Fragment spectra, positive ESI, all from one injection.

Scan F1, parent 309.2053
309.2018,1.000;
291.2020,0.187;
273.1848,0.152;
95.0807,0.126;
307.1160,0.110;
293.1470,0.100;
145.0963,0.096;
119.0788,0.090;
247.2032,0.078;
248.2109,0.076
Composition C18H29O4+; not identified further. A better scan would help confirm this. Observed at 2.5 min.

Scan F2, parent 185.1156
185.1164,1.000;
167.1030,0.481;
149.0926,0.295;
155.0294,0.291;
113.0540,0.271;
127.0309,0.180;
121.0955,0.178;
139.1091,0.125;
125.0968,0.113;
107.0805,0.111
Mass differences fit 2 H2O to 149.0926, CH2O2 to 139.1091. No confident formula. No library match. Observed at 2.1 min.

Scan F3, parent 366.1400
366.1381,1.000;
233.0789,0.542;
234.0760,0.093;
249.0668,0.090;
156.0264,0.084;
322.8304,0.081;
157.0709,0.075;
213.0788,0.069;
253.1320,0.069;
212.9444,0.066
No confident formula. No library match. Observed at 1.0 min.

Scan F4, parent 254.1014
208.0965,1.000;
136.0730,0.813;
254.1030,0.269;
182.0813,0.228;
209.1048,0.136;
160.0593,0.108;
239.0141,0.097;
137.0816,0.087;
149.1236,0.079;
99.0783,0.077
[M+H]+ of C12H15NO5; a weak lead is N-Lactoyl-tyrosine (N-Lac-Tyr), CC(O)C(=O)NC(Cc1ccc(O)cc1)C(=O)O or something close to it. Class: Carboxylic acids and derivatives. Observed at 2.1 min.
Peaks: 254.1030 precursor; 208.0965 C11H14NO3+ (loss of CH2O2); 182.0813 C9H12NO3+ (loss of C3H4O2); 160.0593 C6H10NO4+ (loss of C6H6O); 99.0783 C6H11O+ (loss of C6H5NO4)
Chance of each structure for C12H15NO5 [M+H]+: N-Lactoyl-tyrosine (N-Lac-Tyr), CC(O)C(=O)NC(Cc1ccc(O)cc1)C(=O)O 43%; COCC(=O)NC(Cc1ccc(O)cc1)C(=O)O 5%; CC(O)C(=O)NC(Cc1cccc(O)c1)C(=O)O (in silico) 4%; not listed 48%

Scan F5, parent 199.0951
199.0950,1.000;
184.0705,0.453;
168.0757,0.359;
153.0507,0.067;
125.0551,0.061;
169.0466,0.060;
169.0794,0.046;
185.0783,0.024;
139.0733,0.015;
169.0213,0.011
Tentative formulas, best first: C10H15O4+ (53% of fragment height). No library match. Observed at 3.2 min.

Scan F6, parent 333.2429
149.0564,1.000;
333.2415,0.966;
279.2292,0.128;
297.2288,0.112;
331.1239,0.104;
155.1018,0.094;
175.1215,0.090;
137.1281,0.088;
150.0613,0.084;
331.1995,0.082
Ion formula probably C21H33O3+. Observed at 3.3 min.

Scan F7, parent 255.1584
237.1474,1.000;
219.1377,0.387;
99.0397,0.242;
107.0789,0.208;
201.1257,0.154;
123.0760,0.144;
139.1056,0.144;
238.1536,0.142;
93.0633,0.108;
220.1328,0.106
Ion formula probably C14H23O4+. Observed at 2.2 min.
Peaks: 237.1474 C14H21O3+ (loss of H2O); 219.1377 C14H19O2+ (loss of 2 H2O); 201.1257 C14H17O+ (loss of 3 H2O)

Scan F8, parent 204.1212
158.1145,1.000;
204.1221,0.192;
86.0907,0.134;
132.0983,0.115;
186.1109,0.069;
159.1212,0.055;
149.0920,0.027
Ion formula probably C9H18NO4+. A better scan would help confirm this. Observed at 2.5 min.

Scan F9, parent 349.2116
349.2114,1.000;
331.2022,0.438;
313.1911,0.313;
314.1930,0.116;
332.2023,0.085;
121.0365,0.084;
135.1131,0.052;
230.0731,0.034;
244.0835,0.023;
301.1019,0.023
Likely formula C19H28N2O4 ([M+H]+, ion C19H29N2O4+). Observed at 2.9 min.
Peaks: 349.2114 precursor; 331.2022 C19H27N2O3+ (loss of H2O); 313.1911 C19H25N2O2+ (loss of 2 H2O); 135.1131 C5H15N2O2+

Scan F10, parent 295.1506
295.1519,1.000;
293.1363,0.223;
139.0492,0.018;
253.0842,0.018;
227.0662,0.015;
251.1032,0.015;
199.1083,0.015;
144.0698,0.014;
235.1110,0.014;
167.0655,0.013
Ion formula probably C14H24NaO5+. The call may need more than this one scan. Observed at 2.4 min.

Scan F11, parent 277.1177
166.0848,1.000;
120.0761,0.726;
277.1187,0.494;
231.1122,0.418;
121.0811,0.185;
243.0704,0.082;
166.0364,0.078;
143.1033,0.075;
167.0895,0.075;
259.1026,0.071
Likely formula C14H16N2O4 ([M+H]+, ion C14H17N2O4+). Class: Carboxylic acids and derivatives. Observed at 2.5 min.
Peaks: 277.1187 precursor; 231.1122 C13H15N2O2+ (loss of CH2O2); 166.0848 C9H12NO2+ (loss of C5H5NO2)

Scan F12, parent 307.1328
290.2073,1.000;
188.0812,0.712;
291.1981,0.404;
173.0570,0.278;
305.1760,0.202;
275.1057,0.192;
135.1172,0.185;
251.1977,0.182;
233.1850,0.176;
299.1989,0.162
Mass differences fit CH4O to 275.1057. Fragments with one fitting formula: 135.1172 C10H15+. No confident formula. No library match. Observed at 3.1 min.

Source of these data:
Source: Homo sapiens
MS platform: maXis
Clinical group: healthy
Material: skin
Project: DrugMetabolism
Keywords: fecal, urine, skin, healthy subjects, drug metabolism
